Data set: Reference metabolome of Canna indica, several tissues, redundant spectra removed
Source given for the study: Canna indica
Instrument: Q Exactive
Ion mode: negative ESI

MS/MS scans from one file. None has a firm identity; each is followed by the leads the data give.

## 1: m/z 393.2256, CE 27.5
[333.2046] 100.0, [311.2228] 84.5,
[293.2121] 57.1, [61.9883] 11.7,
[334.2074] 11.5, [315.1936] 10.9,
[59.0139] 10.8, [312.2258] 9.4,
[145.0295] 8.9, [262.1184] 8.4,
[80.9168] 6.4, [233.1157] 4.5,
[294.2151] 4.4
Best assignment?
Neutral losses: C2H4O2 to 333.2046. By mass alone: 59.0139 C2H3O2-. No formula scored well. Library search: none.

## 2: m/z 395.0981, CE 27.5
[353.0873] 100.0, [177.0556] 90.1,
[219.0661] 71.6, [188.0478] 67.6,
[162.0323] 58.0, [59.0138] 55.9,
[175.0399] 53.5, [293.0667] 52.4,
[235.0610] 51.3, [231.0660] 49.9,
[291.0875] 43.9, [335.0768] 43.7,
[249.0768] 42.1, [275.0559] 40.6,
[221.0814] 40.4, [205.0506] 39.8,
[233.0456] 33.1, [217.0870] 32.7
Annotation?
Ion formula C18H19O10-; adduct and structure open.
Assigned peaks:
  59.0138 C2H3O2-
  162.0323 C9H6O3-•
  175.0399 C10H7O3-
  177.0556 C10H9O3-
  188.0478 C11H8O3-•
  205.0506 C11H9O4- loss of C7H10O6
  217.0870 C13H13O3- loss of C5H6O7
  219.0661 C12H11O4- loss of C6H8O6
  233.0456 C12H9O5- loss of C6H10O5
  249.0768 C13H13O5- loss of C5H6O5
  291.0875 C15H15O6- loss of C3H4O4
  293.0667 C14H13O7- loss of C4H6O3

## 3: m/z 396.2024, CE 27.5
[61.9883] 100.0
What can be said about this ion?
Tentative composition C20H30NO7-.

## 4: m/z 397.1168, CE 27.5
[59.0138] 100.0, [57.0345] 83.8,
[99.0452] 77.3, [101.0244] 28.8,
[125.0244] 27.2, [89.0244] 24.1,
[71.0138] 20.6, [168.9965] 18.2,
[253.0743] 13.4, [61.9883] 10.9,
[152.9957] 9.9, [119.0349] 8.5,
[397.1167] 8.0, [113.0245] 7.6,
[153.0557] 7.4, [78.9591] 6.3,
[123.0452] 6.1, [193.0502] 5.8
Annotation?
By mass alone: 125.0244 C6H5O3-, 123.0452 C7H7O2-, 113.0245 C5H5O3-, 101.0244 C4H5O3-, 99.0452 C5H7O2-, 89.0244 C3H5O3-, 71.0138 C3H3O2-, 59.0138 C2H3O2-, 57.0345 C3H5O-. No formula scored well. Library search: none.

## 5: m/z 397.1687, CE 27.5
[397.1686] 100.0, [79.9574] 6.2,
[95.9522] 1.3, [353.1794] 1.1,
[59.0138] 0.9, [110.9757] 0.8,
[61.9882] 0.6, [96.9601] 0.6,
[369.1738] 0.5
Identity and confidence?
Neutral losses: CO2 to 353.1794. By mass alone: 59.0138 C2H3O2-. Tentative formulas, best first: C20H29O6S-, score 0.24. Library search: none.

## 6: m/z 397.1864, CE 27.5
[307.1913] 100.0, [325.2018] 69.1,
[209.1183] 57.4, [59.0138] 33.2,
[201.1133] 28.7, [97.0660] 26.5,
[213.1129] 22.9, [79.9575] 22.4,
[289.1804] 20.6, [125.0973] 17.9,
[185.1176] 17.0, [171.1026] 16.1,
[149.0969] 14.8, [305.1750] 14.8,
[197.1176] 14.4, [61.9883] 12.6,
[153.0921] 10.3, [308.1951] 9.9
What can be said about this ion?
Tentative composition C20H29O8-.

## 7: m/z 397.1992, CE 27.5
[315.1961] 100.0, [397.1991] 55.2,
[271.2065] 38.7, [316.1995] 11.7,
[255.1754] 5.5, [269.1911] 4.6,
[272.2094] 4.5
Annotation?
No formula scored well. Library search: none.

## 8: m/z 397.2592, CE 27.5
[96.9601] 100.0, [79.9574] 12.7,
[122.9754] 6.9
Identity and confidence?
Tentative composition C22H37O6-.

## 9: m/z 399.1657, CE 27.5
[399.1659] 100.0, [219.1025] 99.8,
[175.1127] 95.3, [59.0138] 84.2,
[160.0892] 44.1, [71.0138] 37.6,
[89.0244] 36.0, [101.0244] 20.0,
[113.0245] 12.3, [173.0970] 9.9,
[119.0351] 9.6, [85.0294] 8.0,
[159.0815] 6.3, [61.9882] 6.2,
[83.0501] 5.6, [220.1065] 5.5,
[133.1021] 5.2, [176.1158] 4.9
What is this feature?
[M-H]- of C19H28O9; a weak lead is Hexose +, CC1=CC(=O)CC(C)(C)C1(O)C=CC(=O)COC1OC(CO)C(O)C(O)C1O or something close to it.
Chance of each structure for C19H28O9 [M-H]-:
  Hexose +, CC1=CC(=O)CC(C)(C)C1(O)C=CC(=O)COC1OC(CO)C(O)C(O)C1O (10%)
  something else (90%)
Assigned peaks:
  59.0138 C2H3O2-
  71.0138 C3H3O2-
  83.0501 C5H7O-
  85.0294 C4H5O2-
  89.0244 C3H5O3-
  101.0244 C4H5O3-
  113.0245 C5H5O3-
  119.0351 C4H7O4-
  133.1021 C10H13-
  159.0815 C11H11O-
  160.0892 C11H12O-•
  173.0970 C12H13O-
  175.1127 C12H15O-
  219.1025 C13H15O3- loss of C6H12O6
  399.1659 precursor

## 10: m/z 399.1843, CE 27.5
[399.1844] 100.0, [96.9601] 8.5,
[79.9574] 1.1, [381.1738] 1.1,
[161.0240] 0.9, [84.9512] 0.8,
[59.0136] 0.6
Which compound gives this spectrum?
C20H31O6S-; most likely C20H32O6S as [M-H]-. No structure assigned.
Chance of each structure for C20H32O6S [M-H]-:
  CC1C(OS(=O)(=O)O)CCC2(C)C1CCC1(C)C(C3CCC(=O)O3)CCC12 (12%)
  CC1(CCOS(=O)(=O)O)CCC2C(=CCC3C(C)(C(=O)O)CCCC23C)C1 (4%)
  something else (84%)
Assigned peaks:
  59.0136 C2H3O2-
  96.9601 HO4S-
  399.1844 precursor

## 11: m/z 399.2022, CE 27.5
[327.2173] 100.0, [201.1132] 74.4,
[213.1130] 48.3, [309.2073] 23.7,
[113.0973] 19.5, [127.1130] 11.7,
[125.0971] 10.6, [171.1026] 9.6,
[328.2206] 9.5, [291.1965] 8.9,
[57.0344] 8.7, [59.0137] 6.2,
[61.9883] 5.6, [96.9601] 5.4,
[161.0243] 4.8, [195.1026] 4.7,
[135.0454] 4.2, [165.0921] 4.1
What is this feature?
Tentative composition C20H31O8-.
Assigned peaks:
  57.0344 C3H5O-
  59.0137 C2H3O2-
  113.0973 C7H13O-
  125.0971 C8H13O-
  127.1130 C8H15O-
  135.0454 C8H7O2-
  161.0243 C9H5O3-
  165.0921 C10H13O2-
  171.1026 C9H15O3-
  195.1026 C11H15O3-
  201.1132 C10H17O4- loss of C10H14O4
  213.1130 C11H17O4- loss of C9H14O4
  309.2073 C18H29O4- loss of C2H2O4

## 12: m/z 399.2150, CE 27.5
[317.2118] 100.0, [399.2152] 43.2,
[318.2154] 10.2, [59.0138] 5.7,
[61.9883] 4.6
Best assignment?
By mass alone: 59.0138 C2H3O2-. No formula scored well. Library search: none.

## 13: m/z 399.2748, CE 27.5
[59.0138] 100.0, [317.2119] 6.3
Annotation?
C22H39O6-; most likely C22H40O6 as [M-H]-. No structure assigned.
Assigned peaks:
  59.0138 C2H3O2-

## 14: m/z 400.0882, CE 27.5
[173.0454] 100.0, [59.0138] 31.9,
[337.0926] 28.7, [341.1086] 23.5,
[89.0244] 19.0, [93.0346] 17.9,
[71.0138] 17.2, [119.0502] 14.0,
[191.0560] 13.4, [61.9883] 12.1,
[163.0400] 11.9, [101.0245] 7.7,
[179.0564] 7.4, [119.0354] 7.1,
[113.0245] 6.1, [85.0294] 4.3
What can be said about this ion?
By mass alone: 119.0502 C8H7O-, 119.0354 C4H7O4-, 113.0245 C5H5O3-, 101.0245 C4H5O3-, 93.0346 C6H5O-, 89.0244 C3H5O3-, 71.0138 C3H3O2-, 59.0138 C2H3O2-. Tentative formulas, best first: C17H17ClF2N3O4-, score 0.09. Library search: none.

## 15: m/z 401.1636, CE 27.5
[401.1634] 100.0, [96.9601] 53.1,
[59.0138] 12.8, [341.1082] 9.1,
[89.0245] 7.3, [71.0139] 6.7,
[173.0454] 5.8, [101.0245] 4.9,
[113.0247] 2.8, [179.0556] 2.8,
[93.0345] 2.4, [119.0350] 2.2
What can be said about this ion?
By mass alone: 113.0247 C5H5O3-, 101.0245 C4H5O3-, 89.0245 C3H5O3-, 71.0139 C3H3O2-, 59.0138 C2H3O2-. Tentative formulas, best first: C19H29O7S-, score 0.38. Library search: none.

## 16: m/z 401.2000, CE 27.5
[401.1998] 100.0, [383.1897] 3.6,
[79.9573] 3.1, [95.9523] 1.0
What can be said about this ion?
Tentative composition C20H33O6S-. Likely class: Prenol lipids.

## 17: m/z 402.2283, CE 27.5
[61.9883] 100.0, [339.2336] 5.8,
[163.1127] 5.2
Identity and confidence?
Tentative formulas, best first: C23H32NO5-, score 0.82. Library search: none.

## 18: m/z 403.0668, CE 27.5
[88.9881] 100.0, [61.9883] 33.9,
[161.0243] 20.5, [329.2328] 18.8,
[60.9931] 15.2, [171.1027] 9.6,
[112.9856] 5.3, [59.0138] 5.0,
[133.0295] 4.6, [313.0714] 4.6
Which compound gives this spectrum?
Tentative composition C19H15O10-.
Assigned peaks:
  59.0138 C2H3O2-
  60.9931 CHO3-
  88.9881 C2HO4-
  133.0295 C8H5O2-
  161.0243 C9H5O3-

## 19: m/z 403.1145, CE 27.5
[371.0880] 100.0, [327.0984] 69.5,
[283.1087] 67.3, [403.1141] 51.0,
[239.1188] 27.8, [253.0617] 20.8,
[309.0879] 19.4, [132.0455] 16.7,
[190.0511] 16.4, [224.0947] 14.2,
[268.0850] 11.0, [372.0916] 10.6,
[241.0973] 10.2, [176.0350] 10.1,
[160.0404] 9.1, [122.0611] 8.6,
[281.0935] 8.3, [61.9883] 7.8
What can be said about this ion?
C19H19N2O8-; most likely C19H20N2O8 as [M-H]-. No structure assigned.

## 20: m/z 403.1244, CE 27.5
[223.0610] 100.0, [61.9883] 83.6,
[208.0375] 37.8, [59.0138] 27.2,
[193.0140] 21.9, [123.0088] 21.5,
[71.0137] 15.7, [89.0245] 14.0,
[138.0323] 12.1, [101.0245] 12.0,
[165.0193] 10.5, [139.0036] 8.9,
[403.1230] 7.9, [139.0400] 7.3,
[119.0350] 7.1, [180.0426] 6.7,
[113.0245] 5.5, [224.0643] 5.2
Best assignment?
Ion formula C17H23O11-; adduct and structure open.

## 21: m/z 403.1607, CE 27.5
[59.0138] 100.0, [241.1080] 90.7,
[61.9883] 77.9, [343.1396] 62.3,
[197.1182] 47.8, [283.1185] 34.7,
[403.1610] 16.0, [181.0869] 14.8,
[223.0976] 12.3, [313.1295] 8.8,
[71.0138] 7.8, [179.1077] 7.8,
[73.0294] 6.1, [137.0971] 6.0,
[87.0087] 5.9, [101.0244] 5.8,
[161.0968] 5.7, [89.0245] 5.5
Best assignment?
Ion formula C18H27O10-; adduct and structure open.

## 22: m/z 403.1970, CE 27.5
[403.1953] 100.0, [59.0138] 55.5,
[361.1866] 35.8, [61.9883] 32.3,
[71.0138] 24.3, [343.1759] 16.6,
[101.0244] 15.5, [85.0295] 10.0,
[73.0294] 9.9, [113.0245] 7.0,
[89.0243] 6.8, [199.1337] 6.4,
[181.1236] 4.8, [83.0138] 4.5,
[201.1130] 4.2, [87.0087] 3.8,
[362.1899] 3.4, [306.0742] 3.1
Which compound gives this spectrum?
Neutral losses: C2H2O to 361.1866, C2H4O2 to 343.1759. By mass alone: 113.0245 C5H5O3-, 101.0244 C4H5O3-, 89.0243 C3H5O3-, 87.0087 C3H3O3-, 85.0295 C4H5O2-, 83.0138 C4H3O2-, 73.0294 C3H5O2-, 71.0138 C3H3O2-, 59.0138 C2H3O2-. No formula scored well. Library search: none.

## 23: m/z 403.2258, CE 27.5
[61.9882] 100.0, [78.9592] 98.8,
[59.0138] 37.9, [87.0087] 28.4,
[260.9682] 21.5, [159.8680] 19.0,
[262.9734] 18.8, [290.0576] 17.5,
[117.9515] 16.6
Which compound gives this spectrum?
By mass alone: 87.0087 C3H3O3-, 59.0138 C2H3O2-. No formula scored well. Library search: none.

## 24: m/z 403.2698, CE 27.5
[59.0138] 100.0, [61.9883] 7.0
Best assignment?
Tentative composition C21H39O7-.
Assigned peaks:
  59.0138 C2H3O2-

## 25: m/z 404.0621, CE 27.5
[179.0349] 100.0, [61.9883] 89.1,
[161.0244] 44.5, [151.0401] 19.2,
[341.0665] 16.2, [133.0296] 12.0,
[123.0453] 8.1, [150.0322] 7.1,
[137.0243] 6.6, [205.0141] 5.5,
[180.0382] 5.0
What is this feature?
By mass alone: 151.0401 C8H7O3-, 123.0453 C7H7O2-. No formula scored well. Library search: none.
